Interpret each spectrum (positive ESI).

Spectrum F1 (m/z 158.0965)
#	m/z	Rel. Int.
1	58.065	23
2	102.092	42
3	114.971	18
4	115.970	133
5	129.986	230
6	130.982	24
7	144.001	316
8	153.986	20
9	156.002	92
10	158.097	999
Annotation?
Tentative composition C11H12N+. The call may need more than this one scan. Observed at 335 s.

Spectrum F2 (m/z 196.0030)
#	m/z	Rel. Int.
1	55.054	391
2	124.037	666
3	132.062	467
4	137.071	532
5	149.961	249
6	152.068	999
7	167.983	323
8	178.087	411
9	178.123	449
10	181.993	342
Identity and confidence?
Reads as iron adduct ion (FeC4H12O5+). A better scan would help confirm this. Observed at 289 s.

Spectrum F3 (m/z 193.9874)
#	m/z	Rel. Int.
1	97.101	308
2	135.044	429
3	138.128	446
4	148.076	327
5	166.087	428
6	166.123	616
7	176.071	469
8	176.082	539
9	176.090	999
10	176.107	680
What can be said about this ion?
Unassigned. Observed at 325 s.

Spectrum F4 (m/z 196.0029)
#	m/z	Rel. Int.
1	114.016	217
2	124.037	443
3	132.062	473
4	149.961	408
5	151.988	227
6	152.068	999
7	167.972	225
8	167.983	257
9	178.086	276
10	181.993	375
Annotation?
Reads as inorganic or metal-containing ion. A better scan would help confirm this. Observed at 387 s.

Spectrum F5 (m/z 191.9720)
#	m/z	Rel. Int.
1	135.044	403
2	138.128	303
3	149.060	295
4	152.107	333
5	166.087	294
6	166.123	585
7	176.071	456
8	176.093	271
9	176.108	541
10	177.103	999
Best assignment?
Not annotated. Observed at 349 s.

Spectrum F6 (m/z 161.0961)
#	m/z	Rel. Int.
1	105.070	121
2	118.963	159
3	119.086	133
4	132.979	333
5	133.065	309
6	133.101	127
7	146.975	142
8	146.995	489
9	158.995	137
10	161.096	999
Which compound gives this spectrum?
Tentative composition C11H13O+. Observed at 370 s.

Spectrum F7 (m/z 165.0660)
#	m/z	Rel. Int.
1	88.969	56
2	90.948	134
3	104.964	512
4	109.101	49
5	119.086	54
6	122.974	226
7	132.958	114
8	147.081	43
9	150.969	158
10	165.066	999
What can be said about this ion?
Tentative composition C8H9N2O2+. Another ion of the same compound would help confirm this. Observed at 309 s.

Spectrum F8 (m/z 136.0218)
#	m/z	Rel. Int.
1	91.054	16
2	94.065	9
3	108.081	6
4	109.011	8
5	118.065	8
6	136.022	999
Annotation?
Tentative composition C7H6NS+. Observed at 338 s.

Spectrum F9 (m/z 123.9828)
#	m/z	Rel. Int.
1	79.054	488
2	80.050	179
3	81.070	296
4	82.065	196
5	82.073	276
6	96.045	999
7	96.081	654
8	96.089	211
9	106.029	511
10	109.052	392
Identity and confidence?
Unassigned. Observed at 328 s.

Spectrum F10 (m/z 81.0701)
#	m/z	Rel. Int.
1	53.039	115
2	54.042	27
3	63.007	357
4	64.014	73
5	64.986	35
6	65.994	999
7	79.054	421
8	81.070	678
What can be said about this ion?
Ion formula C6H9+; adduct and structure open. Possibly formed in the source. Observed at 357 s.

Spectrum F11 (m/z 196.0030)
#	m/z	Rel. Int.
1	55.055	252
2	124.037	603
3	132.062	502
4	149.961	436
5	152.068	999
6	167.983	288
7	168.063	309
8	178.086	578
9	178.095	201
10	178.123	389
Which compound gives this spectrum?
Reads as iron adduct ion (FeC4H12O5+). A better scan would help confirm this. Observed at 354 s.

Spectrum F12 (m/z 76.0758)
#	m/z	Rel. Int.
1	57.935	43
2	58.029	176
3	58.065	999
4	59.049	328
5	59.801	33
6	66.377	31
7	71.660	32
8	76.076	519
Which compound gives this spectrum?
C3H10NO+; most likely C3H9NO as [M+H]+. No structure assigned. Observed at 291 s.
Structure candidates for C3H9NO [M+H]+, most likely first: Alaninol, CC(N)CO (0.34); 3-Amino-1-propanol, NCCCO (0.06); 1-Amino-2-propanol, CC(O)CN (0.04); other (0.56)
Annotated peaks: 76.076 = C3H10NO+ (precursor); 59.049 = C3H7O+ loss of NH3; 58.065 = C3H8N+ loss of H2O

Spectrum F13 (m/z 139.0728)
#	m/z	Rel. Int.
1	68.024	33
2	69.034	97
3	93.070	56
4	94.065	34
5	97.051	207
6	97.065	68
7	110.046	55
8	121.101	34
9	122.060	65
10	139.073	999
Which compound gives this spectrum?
Ion formula C4H7N6+; adduct and structure open. Possibly formed in the source. Observed at 380 s.

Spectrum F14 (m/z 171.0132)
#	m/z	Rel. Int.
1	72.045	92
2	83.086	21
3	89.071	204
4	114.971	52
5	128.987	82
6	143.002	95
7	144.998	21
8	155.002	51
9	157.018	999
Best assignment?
No confident match or formula. Observed at 347 s.

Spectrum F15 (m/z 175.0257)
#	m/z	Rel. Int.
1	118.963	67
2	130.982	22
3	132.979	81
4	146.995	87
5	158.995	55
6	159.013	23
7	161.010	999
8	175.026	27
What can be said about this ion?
Reads as calcium adduct ion (CaC3H12O4Na+). Observed at 411 s.

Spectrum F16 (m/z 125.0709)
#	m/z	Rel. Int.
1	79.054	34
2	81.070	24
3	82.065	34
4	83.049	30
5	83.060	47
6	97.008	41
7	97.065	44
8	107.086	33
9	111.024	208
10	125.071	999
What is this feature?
C6H9N2O+; most likely C6H8N2O as [M+H]+. No structure assigned. Observed at 343 s.

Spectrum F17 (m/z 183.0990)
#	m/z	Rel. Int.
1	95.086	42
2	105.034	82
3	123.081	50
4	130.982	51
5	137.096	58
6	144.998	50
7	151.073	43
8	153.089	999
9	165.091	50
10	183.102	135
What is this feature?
Mass differences fit CH2O to 153.089. Observed at 385 s.

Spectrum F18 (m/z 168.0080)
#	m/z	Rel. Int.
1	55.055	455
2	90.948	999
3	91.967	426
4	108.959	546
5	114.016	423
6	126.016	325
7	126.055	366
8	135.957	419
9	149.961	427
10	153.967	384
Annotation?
Reads as inorganic or metal-containing ion. Observed at 378 s.

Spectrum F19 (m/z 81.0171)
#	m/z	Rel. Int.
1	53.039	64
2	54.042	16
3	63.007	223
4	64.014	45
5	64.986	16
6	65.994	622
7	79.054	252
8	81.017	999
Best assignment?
Mass differences fit H2O to 63.007. Observed at 330 s.

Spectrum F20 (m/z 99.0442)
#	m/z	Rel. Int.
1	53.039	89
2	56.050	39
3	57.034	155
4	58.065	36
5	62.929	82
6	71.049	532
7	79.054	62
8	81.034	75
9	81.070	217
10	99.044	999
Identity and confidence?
C5H7O2+; most likely C5H6O2 as [M+H]+. No structure assigned. Observed at 338 s.
Annotated peaks: 99.044 = C5H7O2+ (precursor); 81.034 = C5H5O+ loss of H2O; 71.049 = C4H7O+ loss of CO; 57.034 = C3H5O+ loss of C2H2O; 53.039 = C4H5+ loss of CH2O2

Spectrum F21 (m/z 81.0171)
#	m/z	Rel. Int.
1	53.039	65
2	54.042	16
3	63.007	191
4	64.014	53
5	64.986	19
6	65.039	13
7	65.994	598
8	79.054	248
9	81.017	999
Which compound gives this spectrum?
Mass differences fit H2O to 63.007. Observed at 384 s.

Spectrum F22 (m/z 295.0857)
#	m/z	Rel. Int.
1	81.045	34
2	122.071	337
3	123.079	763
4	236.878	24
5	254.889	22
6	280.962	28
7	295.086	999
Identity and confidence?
Tentative composition C12H15N4O3S+. Observed at 366 s.
Structure candidates for C12H14N4O3S [M+H]+, most likely first: Cc1ncc(Cn2c(C)c(CC(=O)O)sc2=O)c(N)n1 (in silico) (0.13); other (0.87)
Annotated peaks: 295.086 = C12H15N4O3S+ (precursor); 123.079 = C6H9N3+•; 122.071 = C6H8N3+ loss of C6H7NO3S; 81.045 = C4H5N2+

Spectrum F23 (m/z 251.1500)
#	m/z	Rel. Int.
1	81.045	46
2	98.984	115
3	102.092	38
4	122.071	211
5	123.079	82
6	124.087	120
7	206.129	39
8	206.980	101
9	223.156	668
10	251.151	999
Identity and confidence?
Mass differences fit CO to 223.156. Formula candidates: C12H19N4O2+, score 0.68. Under C12H19N4O2+: peaks explained: 223.156 C11H19N4O+, 206.129 C11H16N3O+, 124.087 C6H10N3+, 122.071 C6H8N3+, 102.092 C5H12NO+, 81.045 C4H5N2+. Observed at 286 s.

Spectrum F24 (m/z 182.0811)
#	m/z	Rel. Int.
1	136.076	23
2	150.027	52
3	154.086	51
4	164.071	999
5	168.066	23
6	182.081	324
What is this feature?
C9H12NO3+; most likely C9H11NO3 as [M+H]+. No structure assigned. Observed at 328 s.
Annotated peaks: 182.081 = C9H12NO3+ (precursor); 164.071 = C9H10NO2+ loss of H2O; 154.086 = C8H12NO2+ loss of CO

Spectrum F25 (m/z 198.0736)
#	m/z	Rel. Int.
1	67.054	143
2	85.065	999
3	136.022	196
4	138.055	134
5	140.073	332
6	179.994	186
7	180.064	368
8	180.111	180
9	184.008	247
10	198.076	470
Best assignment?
Tentative composition C7H13NNaO4+. Observed at 376 s.
Annotated peaks: 198.076 = C7H13NNaO4+ (precursor); 180.064 = C7H11NNaO3+ loss of H2O; 138.055 = C7H8NO2+ loss of H5NaO2; 85.065 = C5H9O+ loss of C2H4NNaO3; 67.054 = C5H7+ loss of C2H6NNaO4

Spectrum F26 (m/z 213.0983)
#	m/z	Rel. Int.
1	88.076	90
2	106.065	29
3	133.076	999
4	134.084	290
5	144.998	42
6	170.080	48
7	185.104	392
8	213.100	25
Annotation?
Tentative composition C8H13N4O3+. Observed at 364 s.

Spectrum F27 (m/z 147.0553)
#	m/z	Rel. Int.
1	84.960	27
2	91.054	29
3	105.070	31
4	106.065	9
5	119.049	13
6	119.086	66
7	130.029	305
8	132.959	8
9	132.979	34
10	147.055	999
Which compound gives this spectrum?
C8H7N2O+; most likely C8H6N2O as [M+H]+. No structure assigned. Observed at 314 s.
Annotated peaks: 147.055 = C8H7N2O+ (precursor); 91.054 = C7H7+ loss of CN2O

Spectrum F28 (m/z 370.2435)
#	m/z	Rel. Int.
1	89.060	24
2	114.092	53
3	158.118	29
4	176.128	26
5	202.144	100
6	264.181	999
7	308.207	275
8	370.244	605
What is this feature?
Likely OCCOCCOCCN(CCOCCO)CCOCCOCCO (C16H35NO8, [M+H]+). Class: Benzene and substituted derivatives. Observed at 354 s.
Structure candidates for C16H35NO8 [M+H]+, most likely first: OCCOCCOCCN(CCOCCO)CCOCCOCCO (0.72); other (0.28)
Annotated peaks: 370.244 = C16H36NO8+ (precursor); 308.207 = C14H30NO6+ loss of C2H6O2; 264.181 = C12H26NO5+ loss of C4H10O3; 202.144 = C10H20NO3+ loss of C6H16O5; 114.092 = C6H12NO+

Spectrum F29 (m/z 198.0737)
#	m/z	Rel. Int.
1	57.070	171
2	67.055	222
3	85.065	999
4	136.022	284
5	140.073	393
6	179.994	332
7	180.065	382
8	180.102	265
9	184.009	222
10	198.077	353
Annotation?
Tentative composition C7H13NNaO4+. Observed at 346 s.

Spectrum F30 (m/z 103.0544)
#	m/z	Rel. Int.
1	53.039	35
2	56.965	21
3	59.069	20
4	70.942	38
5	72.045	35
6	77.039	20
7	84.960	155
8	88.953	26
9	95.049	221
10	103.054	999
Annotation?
Ion formula C8H7+; adduct and structure open. Another ion of the same compound would help confirm this. Observed at 377 s.

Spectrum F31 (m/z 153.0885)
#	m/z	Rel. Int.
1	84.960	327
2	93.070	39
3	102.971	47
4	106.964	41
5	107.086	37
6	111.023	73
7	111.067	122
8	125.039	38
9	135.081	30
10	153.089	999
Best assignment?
Tentative composition C5H9N6+. The call may need more than this one scan. Observed at 382 s.

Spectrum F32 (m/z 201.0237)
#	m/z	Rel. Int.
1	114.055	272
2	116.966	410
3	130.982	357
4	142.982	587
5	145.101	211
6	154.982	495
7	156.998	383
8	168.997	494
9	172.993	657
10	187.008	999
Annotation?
Mass differences fit C2H4 to 172.993, CH4O to 168.997, C2H6O to 154.982. Observed at 372 s.

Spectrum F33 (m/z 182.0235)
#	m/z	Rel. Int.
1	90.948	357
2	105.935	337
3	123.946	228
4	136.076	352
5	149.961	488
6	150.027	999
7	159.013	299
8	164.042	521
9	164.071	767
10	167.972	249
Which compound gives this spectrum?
Reads as iron adduct ion (FeC4H14O4+). Observed at 398 s.

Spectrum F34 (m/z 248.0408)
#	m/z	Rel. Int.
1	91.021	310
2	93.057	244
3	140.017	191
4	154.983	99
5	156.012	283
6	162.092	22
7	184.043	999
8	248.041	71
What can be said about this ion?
Formula candidates: C9H14NO3S2+, score 0.58. The first would be C9H13NO3S2 as [M+H]+. Under C9H14NO3S2+: fragment formulas: 184.043 C8H10NO2S+, 156.012 C6H6NO2S+, 154.983 C3H7O3S2+, 140.017 C6H6NOS+, 91.021 C3H7OS+. Observed at 375 s.

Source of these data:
Mass spectrometer: Q Exactive HF
Material: river surface water
Extract: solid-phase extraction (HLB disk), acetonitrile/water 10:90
Setting: river, Luxembourg monitoring
Method: LC-HRMS Q Exactive HF, positive mode
Project: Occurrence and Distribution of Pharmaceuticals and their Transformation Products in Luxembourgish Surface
Keywords: non-target screening, MetFrag, open source, cheminformatics, transformation products, HRMS
